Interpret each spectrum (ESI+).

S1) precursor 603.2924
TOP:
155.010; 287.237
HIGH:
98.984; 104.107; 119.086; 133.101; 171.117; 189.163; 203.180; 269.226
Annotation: Ion formula probably C29H48O11P+. (p = 0.69). RT = 431 s.
Peak assignments: 98.984 H4O4P+; 119.086 C9H11+; 133.101 C10H13+; 155.010 C3H8O5P+; 171.117 C13H15+; 189.163 C14H21+; 203.180 C15H23+; 269.226 C20H29+; 287.237 C20H31O+

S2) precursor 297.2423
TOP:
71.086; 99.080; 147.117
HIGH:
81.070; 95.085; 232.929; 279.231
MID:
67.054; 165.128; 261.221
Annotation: Tentatively the lipid FA 18:2;O (C18H32O3, [M+H]+). (p = 0.67). RT = 447 s.
Peak assignments: 67.054 C5H7+; 71.086 C5H11+; 81.070 C6H9+; 95.085 C7H11+; 99.080 C6H11O+; 147.117 C11H15+; 165.128 C11H17O+; 261.221 C18H29O+

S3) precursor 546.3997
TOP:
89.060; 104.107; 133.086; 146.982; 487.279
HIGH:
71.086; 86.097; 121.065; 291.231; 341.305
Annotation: Ion formula probably C29H56NO8+. (p = 0.76). RT = 467 s.
Peak assignments: 71.086 C5H11+; 121.065 C8H9O+; 291.231 C19H31O2+; 341.305 C21H41O3+

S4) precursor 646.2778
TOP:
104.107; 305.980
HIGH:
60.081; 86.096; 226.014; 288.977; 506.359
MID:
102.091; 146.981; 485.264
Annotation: Low-mass fragments fit 104.107 C5H14NO+, 102.091 C5H12NO+, 86.096 C5H12N+, 60.081 C3H10N+. No confident formula. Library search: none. RT = 468 s

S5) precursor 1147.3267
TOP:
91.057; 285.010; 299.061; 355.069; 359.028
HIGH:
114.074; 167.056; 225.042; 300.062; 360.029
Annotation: Reads as siloxane background ion. (p = 0.95). RT = 620 s

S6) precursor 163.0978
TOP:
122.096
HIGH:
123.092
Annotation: The ion is C8H11N4+. A better scan would help confirm this. Some main peaks are unassigned, so the spectrum may be mixed. RT = 654 s

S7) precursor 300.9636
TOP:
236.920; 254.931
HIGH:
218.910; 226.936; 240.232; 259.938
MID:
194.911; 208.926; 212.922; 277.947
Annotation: Reads as inorganic or metal-containing ion. (p = 0.80). RT = 724 s

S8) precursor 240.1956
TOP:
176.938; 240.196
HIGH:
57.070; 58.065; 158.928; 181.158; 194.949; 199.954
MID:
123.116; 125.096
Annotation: Low-mass fragments fit 125.096 C8H13O+, 123.116 C9H15+, 58.065 C3H8N+, 57.070 C4H9+. No confident formula. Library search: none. RT = 729 s

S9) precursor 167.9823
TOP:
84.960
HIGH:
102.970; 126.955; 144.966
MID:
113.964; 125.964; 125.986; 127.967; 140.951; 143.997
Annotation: Reads as inorganic or metal-containing ion. (p = 0.80). RT = 794 s

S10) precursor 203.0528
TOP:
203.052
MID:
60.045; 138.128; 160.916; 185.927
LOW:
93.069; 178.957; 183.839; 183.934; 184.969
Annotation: Reads as inorganic or metal-containing ion. A better scan would help confirm this. (p = 0.78). RT = 900 s

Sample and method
Organism listed for the study: Mammalia
Acquired on: Q Exactive
Sample: method: LC-MS/MS, Q Exactive, DDA; extract: 50% methanol; material: in vitro digested food
Data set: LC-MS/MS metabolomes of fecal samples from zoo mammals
Keywords: Feces
MassIVE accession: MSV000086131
